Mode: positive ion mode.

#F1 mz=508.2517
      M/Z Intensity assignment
  84.0809        10 C5H10N+
  86.0590        21
  86.0963        24 C5H12N+
 110.0718        39 C5H8N3+
 120.0762        11
 130.0910         9
 141.0726         9
 155.0811        10 C7H11N2O2+
 171.0781         9 C7H11N2O3+
 184.0688         9
 199.1088        16 C9H15N2O3+
 226.1358         8
 227.1121        12
 247.1254        10 C17H15N2+
 339.1376        10
 362.1851         8 C17H24N5O4+
 373.6669         9
 419.2042        37 C19H27N6O5+ (C3H7NO2 lost)
 426.1508         9
 444.7332         9
 506.4772         9
 508.2536       100 precursor
Best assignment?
C22H34N7O7+; most likely C22H33N7O7 as [M+H]+. No structure assigned. Likely class: Polypeptides. This scan alone may not settle the call. tR 128 s.
Possible structures for C22H33N7O7 [M+H]+ (probability): 17% CCC(C)C(NC(=O)CNC(=O)C1CCC(=O)N1)C(=O)NC(Cc1cnc[nH]1)C(=O)NC(C)C(=O)O (in silico) | 83% none of these

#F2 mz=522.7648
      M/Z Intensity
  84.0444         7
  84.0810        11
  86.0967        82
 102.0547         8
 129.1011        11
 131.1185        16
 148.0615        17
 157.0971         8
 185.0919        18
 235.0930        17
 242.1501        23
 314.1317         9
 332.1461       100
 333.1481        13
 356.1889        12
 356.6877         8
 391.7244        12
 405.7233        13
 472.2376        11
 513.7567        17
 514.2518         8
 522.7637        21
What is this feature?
Fragments with one fitting formula: 102.0547 C4H8NO2+, 86.0967 C5H12N+, 84.0810 C5H10N+, 84.0444 C4H6NO+. No confident formula. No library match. tR 128 s.

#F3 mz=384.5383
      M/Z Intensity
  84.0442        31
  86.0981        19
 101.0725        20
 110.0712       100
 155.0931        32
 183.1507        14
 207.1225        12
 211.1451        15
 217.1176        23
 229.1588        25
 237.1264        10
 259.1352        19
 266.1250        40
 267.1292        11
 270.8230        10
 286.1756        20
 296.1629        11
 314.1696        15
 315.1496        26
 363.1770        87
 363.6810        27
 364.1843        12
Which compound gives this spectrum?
Fragments with one fitting formula: 84.0442 C4H6NO+. No confident formula. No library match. tR 129 s.

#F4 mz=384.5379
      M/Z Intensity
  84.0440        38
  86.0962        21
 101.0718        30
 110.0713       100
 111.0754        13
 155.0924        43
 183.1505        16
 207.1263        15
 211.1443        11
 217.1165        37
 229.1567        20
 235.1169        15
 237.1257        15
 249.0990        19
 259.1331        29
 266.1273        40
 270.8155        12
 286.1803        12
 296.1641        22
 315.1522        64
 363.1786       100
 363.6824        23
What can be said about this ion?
Fragments with one fitting formula: 101.0718 C4H9N2O+, 86.0962 C5H12N+. No confident formula. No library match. tR 130 s.

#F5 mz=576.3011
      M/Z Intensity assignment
 110.0713        33 C5H8N3+
 120.0482        27
 120.0806        15
 148.0431        16
 155.0924        35 C6H11N4O+
 185.0915        12 C8H13N2O3+
 207.1271         9
 217.1189        29 C9H17N2O4+
 229.1562        36 C11H21N2O3+
 235.1195        15
 245.1304        13 C14H17N2O2+
 266.1257        21
 314.1715       100 C14H24N3O5+
 315.1770        17
 331.1605        11 C13H23N4O6+
 332.1284        17 C18H20O6+•
 350.1397        31
 363.1774        18 C15H27N2O8+
 376.1943        24 C15H28N4O7+•
 419.7173        17
 428.2149        11 C18H30N5O7+
 576.3008        43 precursor
Annotation?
Ion formula probably C28H42N5O8+. This scan alone may not settle the call. tR 130 s.

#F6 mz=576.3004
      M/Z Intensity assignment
 110.0728        32
 120.0490        11
 120.0788        20
 155.0946        36
 207.1232        11
 217.1181        29 C9H17N2O4+
 229.1559        25 C11H21N2O3+
 235.1171        18 C10H19O6+
 245.1288        16 C14H17N2O2+
 249.0981        13
 266.1264        28 C11H16N5O3+
 314.1709       100 C14H24N3O5+
 315.1747        15
 331.1620        14 C13H23N4O6+
 350.1380        19 C16H20N3O6+
 363.1793        14
 376.1875        15 C19H26N3O5+
 419.7210        30
 420.2235        16 C20H30N5O5+
 428.2169        26
 468.2474        18
 576.2986        41 precursor
Best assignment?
Ion formula probably C28H42N5O8+. This scan alone may not settle the call. tR 131 s.

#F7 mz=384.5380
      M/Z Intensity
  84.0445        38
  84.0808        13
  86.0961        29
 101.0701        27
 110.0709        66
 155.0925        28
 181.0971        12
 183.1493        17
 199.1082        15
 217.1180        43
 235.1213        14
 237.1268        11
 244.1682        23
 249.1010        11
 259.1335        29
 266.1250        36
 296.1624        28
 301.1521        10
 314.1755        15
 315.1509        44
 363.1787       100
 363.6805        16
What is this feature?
Fragments with one fitting formula: 101.0701 C4H9N2O+, 86.0961 C5H12N+, 84.0808 C5H10N+, 84.0445 C4H6NO+. No confident formula. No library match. tR 132 s.

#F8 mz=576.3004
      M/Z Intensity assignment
  86.0954        10
 110.0717        19 C5H8N3+
 120.0812        26
 155.0920        23 C6H11N4O+
 217.1323        20
 226.1164         8
 235.1208        15
 245.1288        24 C14H17N2O2+
 249.0983        13
 266.1256        24
 314.1716       100 C14H24N3O5+
 315.1708        11 C18H23N2O3+
 331.1591        23
 350.1377        11 C16H20N3O6+
 376.1938         9
 405.7222        12
 419.7227        20
 420.2204        14 C26H30NO4+
 428.2123        18
 468.2471        10
 573.3146         8
 576.2968        34
Annotation?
Ion formula probably C28H42N5O8+. This scan alone may not settle the call. tR 132 s.

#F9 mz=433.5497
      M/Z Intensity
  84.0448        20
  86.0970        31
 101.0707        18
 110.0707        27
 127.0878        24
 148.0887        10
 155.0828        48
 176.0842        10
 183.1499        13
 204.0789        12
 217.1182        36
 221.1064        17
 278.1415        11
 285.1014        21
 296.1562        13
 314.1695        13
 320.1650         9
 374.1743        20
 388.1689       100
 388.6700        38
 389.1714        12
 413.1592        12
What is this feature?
Fragments with one fitting formula: 127.0878 C6H11N2O+, 101.0707 C4H9N2O+, 86.0970 C5H12N+, 84.0448 C4H6NO+. No confident formula. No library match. tR 133 s.

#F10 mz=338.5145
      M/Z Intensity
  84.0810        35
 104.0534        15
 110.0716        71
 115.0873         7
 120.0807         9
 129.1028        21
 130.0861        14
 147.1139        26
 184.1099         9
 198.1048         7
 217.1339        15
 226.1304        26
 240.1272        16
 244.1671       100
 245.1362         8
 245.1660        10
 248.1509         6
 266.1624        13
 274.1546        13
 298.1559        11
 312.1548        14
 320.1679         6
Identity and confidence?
Fragments with one fitting formula: 115.0873 C5H11N2O+, 84.0810 C5H10N+. No confident formula. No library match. tR 134 s.

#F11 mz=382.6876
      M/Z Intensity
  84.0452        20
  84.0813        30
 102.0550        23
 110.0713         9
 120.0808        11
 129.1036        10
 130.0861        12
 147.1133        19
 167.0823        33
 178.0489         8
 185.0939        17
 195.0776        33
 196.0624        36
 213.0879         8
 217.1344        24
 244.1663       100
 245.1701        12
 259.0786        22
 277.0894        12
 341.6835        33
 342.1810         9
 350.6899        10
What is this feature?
Fragments with one fitting formula: 129.1036 C6H13N2O+, 102.0550 C4H8NO2+, 84.0813 C5H10N+, 84.0452 C4H6NO+. No confident formula. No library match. tR 134 s.

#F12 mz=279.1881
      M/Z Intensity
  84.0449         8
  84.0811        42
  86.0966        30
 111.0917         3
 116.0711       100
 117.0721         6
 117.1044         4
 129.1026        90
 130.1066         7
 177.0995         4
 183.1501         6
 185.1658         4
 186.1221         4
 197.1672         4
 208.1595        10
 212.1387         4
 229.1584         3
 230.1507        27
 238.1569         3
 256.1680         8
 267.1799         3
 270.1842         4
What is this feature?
Fragments with one fitting formula: 86.0966 C5H12N+, 84.0811 C5H10N+. No confident formula. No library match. tR 134 s.

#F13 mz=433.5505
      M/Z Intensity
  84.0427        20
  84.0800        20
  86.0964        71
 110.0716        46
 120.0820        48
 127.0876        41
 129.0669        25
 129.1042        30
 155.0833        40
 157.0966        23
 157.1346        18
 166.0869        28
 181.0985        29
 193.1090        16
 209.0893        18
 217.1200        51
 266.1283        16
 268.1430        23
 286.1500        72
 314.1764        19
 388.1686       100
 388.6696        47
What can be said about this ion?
Fragments with one fitting formula: 157.1346 C8H17N2O+, 127.0876 C6H11N2O+, 86.0964 C5H12N+, 84.0800 C5H10N+. No confident formula. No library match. tR 134 s.

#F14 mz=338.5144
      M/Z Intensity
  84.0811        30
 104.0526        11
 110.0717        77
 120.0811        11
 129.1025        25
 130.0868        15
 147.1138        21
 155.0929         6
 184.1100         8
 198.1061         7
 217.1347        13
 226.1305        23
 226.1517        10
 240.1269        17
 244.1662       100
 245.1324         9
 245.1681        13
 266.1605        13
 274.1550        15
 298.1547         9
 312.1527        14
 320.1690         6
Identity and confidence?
Fragments with one fitting formula: 84.0811 C5H10N+. No confident formula. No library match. tR 135 s.

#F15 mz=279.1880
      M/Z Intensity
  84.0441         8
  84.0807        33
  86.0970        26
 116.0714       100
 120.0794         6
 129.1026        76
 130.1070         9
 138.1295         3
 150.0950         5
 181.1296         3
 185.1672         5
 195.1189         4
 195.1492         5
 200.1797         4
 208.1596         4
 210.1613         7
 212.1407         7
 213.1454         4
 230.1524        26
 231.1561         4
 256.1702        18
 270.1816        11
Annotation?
Fragments with one fitting formula: 86.0970 C5H12N+, 84.0807 C5H10N+. No confident formula. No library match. tR 135 s.

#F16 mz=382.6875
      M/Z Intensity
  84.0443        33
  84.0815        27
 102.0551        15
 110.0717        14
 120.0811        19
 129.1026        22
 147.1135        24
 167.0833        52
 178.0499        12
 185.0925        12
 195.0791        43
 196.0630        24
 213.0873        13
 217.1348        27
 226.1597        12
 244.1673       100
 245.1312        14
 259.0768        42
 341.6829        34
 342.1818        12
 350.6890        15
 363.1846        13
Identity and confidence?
Fragments with one fitting formula: 102.0551 C4H8NO2+, 84.0815 C5H10N+, 84.0443 C4H6NO+. No confident formula. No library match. tR 135 s.

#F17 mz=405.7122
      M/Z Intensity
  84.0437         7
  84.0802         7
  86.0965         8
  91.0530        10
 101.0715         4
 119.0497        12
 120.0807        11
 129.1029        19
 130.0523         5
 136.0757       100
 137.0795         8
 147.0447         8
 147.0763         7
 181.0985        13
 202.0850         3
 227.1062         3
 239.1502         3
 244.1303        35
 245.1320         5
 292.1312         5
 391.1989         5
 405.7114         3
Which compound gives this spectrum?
Fragments with one fitting formula: 147.0763 C5H11N2O3+, 86.0965 C5H12N+, 84.0802 C5H10N+. No confident formula. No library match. tR 135 s.

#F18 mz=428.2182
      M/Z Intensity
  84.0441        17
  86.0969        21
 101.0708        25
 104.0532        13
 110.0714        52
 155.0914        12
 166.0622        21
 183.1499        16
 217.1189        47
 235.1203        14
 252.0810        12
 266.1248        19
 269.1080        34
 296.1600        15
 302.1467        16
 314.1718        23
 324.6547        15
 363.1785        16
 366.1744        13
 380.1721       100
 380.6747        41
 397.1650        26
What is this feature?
Fragments with one fitting formula: 101.0708 C4H9N2O+, 86.0969 C5H12N+, 84.0441 C4H6NO+. No confident formula. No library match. tR 136 s.

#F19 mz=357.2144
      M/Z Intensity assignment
  84.0446        40 C4H6NO+
  84.0802        24 C5H10N+
  86.0966       100 C5H12N+
 101.0709         8 C4H9N2O+
 102.0557        26 C4H8NO2+
 115.0868        16 C5H11N2O+
 129.1026        61 C6H13N2O+
 130.0490        15
 148.0612        58 C5H10NO4+
 181.0975         7 C9H13N2O2+
 181.1342        12 C10H17N2O+
 183.1447         9
 198.1243        17 C9H16N3O2+
 213.1488        12 C12H21O3+
 226.1199        47 C10H16N3O3+
 227.1448        11
 228.1697        11 C11H22N3O2+
 261.1480        19 C14H19N3O2+•
 322.1777        10 C16H24N3O4+ (H2O + NH3 lost)
 325.2253        11
 339.2044        23 C16H27N4O4+ (H2O lost)
 342.2575         9
Which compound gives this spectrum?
C16H29N4O5+; most likely C16H28N4O5 as [M+H]+. No structure assigned. tR 137 s.

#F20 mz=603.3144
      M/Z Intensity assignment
  86.0608         4 C4H8NO+
 110.0752         4
 127.0873         4 C6H11N2O+
 129.1057         5
 130.0526         9 C8H6N2+•
 136.0778        22
 143.0817         4 C6H11N2O2+
 147.0780        34
 155.0845         7
 169.1348        11 C9H17N2O+
 171.0740        10
 197.1286        15 C10H17N2O2+
 233.1296        16 C13H17N2O2+
 244.1302        77 C10H18N3O4+
 245.1314         5
 261.1270         6 C19H17O+
 262.1268         4
 360.1948         6
 407.1910        16
 457.2455         5 C24H33N4O5+
 504.2451        10 C24H34N5O7+ (C5H9NO lost)
 603.3150       100 precursor
Which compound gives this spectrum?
Likely CC(C)C(N)C(=O)N1CCCC1C(=O)NC(Cc1ccc(O)cc1)C(=O)N1CCCC1C(=O)NC(CCC(N)=O)C(=O)O or a close isomer (C29H42N6O8, [M+H]+). tR 137 s.
Possible structures for C29H42N6O8 [M+H]+ (probability): 74% CC(C)C(N)C(=O)N1CCCC1C(=O)NC(Cc1ccc(O)cc1)C(=O)N1CCCC1C(=O)NC(CCC(N)=O)C(=O)O | 26% none of these

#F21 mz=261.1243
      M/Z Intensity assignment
  86.0596        15 C4H8NO+
  86.0981         3
  91.0549         2
 103.0553         4   C8H7+
 116.0704        38 C5H10NO2+
 120.0815       100
 121.0825         5
 158.0961         2
 170.0669         6
 170.0971         5 C12H12N+ (C2H5NO3 lost)
 187.1249        11
 215.1198        26 C13H15N2O+ (CH2O2 lost)
 219.1127         3
 233.1287         8 C13H17N2O2+ (CO lost)
 243.1099         3
 243.1386         2
 261.1252        82 precursor
What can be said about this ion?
Likely cyclo(-L-Phe-D-6-Hyp), O=C1C(Cc2ccccc2)N=C(O)C2(O)CCCN12 or a close isomer (C14H16N2O3, [M+H]+). Likely class: Carboxylic acids and derivatives. tR 138 s.
Possible structures for C14H16N2O3 [M+H]+ (probability): 30% cyclo(Phe-4-Hyp), O=C1C(Cc2ccccc2)N=C(O)C2CC(O)CN12 | 22% cyclo(-L-Phe-D-6-Hyp), O=C1C(Cc2ccccc2)N=C(O)C2(O)CCCN12 | 8% O=C1NC(Cc2ccccc2)C(=O)N2CCC(O)C12 | 6% 3S-hydroxylcyclo(S-Pro-S-Phe), O=C1NC(Cc2ccccc2)C(=O)N2C(O)CCC12 | 34% none of these

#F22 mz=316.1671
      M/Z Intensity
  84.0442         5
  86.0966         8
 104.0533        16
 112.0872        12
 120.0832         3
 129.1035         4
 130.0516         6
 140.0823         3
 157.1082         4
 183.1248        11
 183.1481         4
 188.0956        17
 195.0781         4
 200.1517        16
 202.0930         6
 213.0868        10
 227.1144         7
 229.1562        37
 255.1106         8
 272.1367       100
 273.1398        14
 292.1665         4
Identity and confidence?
Fragments with one fitting formula: 86.0966 C5H12N+, 84.0442 C4H6NO+. No confident formula. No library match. tR 140 s.

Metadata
Source given for the study: Homo sapiens
MS platform: maXis
Study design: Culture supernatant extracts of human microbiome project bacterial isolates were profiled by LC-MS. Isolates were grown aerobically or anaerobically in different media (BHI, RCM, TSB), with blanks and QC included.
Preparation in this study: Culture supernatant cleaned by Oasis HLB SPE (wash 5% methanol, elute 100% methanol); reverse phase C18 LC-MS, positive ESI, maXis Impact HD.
Strain: Lactobacillus crispatus MV-1A-US
Method: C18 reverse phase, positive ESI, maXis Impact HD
Extract: SPE, 100% methanol elution
Medium: brain heart infusion broth
Setting: aerobic
Material: culture supernatant
Dataset: HMP cultures full set
Accession: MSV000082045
